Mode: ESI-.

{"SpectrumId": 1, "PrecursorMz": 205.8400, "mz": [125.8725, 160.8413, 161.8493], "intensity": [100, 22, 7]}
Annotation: Reads as inorganic or metal-containing ion. RT 1.9 min. Collision energy 35.

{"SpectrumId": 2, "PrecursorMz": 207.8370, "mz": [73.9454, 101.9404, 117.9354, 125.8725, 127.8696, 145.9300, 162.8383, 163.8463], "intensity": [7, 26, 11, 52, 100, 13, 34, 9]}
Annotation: Reads as inorganic or metal-containing ion. RT 1.9 min. Collision energy 35.

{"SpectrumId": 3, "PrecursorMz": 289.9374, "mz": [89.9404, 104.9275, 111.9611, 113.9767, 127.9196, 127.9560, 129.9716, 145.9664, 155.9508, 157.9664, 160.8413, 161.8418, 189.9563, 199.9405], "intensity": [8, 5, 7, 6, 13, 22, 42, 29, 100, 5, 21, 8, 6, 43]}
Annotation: Reads as inorganic or metal-containing ion. RT 1.9 min. Collision energy 35.

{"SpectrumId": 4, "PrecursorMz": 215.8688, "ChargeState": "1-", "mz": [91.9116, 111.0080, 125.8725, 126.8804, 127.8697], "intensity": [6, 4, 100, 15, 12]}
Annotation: Reads as inorganic or metal-containing ion. RT 1.9 min. Collision energy 35.

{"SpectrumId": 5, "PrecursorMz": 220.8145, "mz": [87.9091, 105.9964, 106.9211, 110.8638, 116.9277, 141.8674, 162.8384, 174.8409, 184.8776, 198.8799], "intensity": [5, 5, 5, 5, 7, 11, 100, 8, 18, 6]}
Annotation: Reads as inorganic or metal-containing ion. RT 2.0 min. Collision energy 35.

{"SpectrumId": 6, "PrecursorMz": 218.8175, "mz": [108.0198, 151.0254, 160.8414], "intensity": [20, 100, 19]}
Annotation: Reads as inorganic or metal-containing ion. A better scan would help confirm this. The spectrum may be mixed. RT 2.0 min. Collision energy 35.

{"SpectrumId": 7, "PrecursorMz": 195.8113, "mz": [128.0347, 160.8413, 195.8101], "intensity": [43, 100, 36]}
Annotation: Reads as inorganic or metal-containing ion. RT 2.0 min. Collision energy 35.

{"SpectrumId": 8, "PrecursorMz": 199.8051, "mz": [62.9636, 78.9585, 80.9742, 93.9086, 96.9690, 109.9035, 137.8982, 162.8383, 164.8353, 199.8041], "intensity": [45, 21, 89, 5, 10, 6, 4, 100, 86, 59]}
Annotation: Reads as inorganic or metal-containing ion. RT 2.0 min. Collision energy 35.

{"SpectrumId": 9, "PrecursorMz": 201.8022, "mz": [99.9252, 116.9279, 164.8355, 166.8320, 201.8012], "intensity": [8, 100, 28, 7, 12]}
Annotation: Reads as inorganic or metal-containing ion. RT 2.0 min. Collision energy 35.

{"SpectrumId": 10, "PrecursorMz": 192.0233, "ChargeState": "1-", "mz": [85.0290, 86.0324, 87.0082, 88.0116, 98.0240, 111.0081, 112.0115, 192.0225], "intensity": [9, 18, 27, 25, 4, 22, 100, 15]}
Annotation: Ion formula C6H7O7-; adduct and structure open. What was isolated is the M+1 isotope of that ion. RT 2.0 min. Collision energy 35.

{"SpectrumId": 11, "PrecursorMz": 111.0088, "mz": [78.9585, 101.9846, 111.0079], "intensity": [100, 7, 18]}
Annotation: Tentative composition C5H3O3-. A better scan would help confirm this. Much of the strong signal is not assigned to this ion. RT 2.0 min. Collision energy 35.

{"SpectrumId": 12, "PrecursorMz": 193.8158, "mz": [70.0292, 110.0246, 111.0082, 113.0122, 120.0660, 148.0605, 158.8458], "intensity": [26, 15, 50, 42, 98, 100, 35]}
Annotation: Reads as inorganic or metal-containing ion. A better scan would help confirm this. RT 2.0 min. Collision energy 35.

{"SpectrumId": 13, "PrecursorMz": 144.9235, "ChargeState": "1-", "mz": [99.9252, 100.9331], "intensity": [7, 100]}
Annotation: Reads as inorganic or metal-containing ion. RT 2.0 min. Collision energy 35.

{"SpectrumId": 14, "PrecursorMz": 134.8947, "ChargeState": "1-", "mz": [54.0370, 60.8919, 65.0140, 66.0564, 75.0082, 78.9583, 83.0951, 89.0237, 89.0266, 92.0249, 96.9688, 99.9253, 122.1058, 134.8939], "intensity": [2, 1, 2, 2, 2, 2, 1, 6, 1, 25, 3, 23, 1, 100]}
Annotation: No annotation. RT 2.0 min. Collision energy 35.

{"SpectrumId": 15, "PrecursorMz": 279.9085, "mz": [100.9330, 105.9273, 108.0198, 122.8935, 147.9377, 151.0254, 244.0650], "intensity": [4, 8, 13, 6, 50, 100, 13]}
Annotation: Reads as inorganic or metal-containing ion. A better scan would help confirm this. The spectrum may be mixed. RT 2.0 min. Collision energy 35.

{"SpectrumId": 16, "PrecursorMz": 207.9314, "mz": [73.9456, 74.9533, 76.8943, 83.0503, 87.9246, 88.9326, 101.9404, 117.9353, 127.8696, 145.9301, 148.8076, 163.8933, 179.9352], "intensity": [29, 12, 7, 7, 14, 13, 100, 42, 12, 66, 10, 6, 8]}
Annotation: Reads as inorganic or metal-containing ion. RT 2.0 min. Collision energy 35.

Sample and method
Sample origin: Homo sapiens
Mass spectrometer: Thermo Fusion Tribrid Orbitrap
Preparation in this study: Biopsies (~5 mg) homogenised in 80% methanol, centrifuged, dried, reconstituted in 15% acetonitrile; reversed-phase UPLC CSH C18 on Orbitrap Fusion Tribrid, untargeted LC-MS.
Material: colon biopsy
Clinical group: ulcerative colitis
Treatment: after FMT-AID
Sample metadata: factor: Post-FMT; sample source: Biopsy
Data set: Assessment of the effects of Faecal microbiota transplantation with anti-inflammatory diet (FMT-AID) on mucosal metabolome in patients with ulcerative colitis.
